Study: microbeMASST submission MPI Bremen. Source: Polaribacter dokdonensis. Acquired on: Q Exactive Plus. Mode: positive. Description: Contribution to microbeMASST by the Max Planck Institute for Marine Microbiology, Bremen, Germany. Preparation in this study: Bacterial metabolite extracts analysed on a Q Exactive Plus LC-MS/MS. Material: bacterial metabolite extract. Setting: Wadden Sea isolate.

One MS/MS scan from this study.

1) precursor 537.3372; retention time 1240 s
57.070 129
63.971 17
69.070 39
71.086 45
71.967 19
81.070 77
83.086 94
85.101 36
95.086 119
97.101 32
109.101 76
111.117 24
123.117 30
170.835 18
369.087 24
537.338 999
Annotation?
[M+Na]+ of C28H50O8, probably CC(C)(C)CC(C)(C)c1ccc(OCCOCCOCCOCCOCCOCCOCCO)cc1. Likely class: Benzene and substituted derivatives. This ion alone may not settle the call.
Peak formulas, by exact mass: 537.338 precursor | 123.117 C9H15+ | 111.117 C8H15+ | 109.101 C8H13+ | 97.101 C7H13+ | 95.086 C7H11+ | 85.101 C6H13+ | 83.086 C6H11+ | 81.070 C6H9+ | 71.086 C5H11+ | 69.070 C5H9+ | 57.070 C4H9+
